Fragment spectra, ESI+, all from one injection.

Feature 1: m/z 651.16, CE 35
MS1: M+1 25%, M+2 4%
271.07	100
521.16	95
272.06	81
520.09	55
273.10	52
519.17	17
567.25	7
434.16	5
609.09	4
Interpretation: Best ion formula, uncertain: C29H31O17+. The call may need more than this one scan. Retention 5858 s.

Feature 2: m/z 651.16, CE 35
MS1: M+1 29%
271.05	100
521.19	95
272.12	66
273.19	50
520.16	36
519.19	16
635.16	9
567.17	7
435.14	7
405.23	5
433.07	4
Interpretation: Best ion formula, uncertain: C29H31O17+. The call may need more than this one scan. Retention 5855 s.

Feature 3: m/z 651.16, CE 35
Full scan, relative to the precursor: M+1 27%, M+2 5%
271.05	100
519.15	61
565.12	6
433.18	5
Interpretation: Ion formula C29H31O17+; adduct and structure open. This scan alone may not settle the call. Retention 5868 s.

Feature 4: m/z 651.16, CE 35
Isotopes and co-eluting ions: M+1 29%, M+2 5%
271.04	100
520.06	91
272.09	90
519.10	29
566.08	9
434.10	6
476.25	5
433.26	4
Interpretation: Ion formula C29H31O17+; adduct and structure open. This scan alone may not settle the call. (p = 0.98). Retention 5850 s.

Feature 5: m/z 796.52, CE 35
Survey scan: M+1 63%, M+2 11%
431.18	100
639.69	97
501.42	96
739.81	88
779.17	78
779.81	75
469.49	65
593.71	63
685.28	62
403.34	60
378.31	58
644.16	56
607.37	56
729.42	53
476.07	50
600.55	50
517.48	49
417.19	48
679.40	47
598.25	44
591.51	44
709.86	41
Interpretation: Best ion formula, uncertain: C42H80KNO8P+. This ion alone may not settle the call. Retention 5874 s.

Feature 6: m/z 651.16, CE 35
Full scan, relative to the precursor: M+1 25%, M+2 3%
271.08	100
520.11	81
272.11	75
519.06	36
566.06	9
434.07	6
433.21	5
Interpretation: Ion formula C29H31O17+; adduct and structure open. This scan alone may not settle the call. Retention 5882 s.

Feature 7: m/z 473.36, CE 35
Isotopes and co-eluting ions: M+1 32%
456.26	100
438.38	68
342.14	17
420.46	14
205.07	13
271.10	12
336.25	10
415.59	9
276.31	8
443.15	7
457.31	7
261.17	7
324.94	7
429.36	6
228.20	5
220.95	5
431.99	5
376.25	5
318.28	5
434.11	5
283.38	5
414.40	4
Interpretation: Best ion formula, uncertain: C30H49O4+. This scan alone may not settle the call. Retention 5851 s.

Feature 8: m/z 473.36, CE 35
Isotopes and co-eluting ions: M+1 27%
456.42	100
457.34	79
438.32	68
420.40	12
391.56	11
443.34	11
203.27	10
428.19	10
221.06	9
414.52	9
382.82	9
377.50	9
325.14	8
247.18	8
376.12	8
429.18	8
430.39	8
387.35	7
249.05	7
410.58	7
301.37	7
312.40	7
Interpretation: Ion formula C30H49O4+; adduct and structure open. This scan alone may not settle the call. Retention 5856 s.

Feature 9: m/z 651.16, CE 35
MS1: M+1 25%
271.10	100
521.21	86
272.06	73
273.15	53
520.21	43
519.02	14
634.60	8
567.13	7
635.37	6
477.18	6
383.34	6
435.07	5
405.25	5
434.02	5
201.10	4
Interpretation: Best ion formula, uncertain: C29H31O17+. The call may need more than this one scan. Retention 5861 s.

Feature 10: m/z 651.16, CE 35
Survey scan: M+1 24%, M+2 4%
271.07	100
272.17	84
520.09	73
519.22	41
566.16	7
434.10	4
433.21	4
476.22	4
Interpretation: Ion formula C29H31O17+; adduct and structure open. This scan alone may not settle the call. Retention 5884 s.

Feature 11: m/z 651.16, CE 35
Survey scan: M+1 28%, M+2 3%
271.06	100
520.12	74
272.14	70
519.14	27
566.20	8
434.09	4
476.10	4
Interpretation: Ion formula C29H31O17+; adduct and structure open. This scan alone may not settle the call. Retention 5848 s.

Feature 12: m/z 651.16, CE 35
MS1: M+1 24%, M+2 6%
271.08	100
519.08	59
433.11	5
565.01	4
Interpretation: Ion formula C29H31O17+; adduct and structure open. This scan alone may not settle the call. (p = 0.98). Retention 5870 s.

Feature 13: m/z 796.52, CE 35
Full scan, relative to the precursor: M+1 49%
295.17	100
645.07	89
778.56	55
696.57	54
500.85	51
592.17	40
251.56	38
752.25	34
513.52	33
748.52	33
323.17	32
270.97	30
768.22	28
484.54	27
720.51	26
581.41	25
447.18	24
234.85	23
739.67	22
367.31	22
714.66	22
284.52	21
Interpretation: Best ion formula, uncertain: C42H80KNO8P+. This ion alone may not settle the call. Retention 5862 s.

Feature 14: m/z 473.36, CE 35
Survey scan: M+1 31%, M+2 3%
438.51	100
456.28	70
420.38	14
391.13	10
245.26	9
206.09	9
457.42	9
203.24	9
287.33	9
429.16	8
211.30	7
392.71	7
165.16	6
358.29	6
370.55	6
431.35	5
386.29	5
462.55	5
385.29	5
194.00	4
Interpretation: Best ion formula, uncertain: C30H49O4+. This scan alone may not settle the call. Retention 5854 s.

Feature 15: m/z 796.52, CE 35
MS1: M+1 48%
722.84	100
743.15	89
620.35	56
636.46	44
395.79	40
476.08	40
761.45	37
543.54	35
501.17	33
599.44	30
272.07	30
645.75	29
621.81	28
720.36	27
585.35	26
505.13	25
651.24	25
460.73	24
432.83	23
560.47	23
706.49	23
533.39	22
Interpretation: Best ion formula, uncertain: C42H80KNO8P+. This ion alone may not settle the call. Retention 5864 s.

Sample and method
Listed for the study as a whole: Petroselinum crispum, blank sample
Mass spectrometer: LTQ-FT (Thermo Fisher Scientific)
Sample: organism: Petroselinum crispum; treatment: greenhouse grown, 15N labeled; tissue: shoot; cultivar: Paramount
Data set: LC-MS analysis of parsley
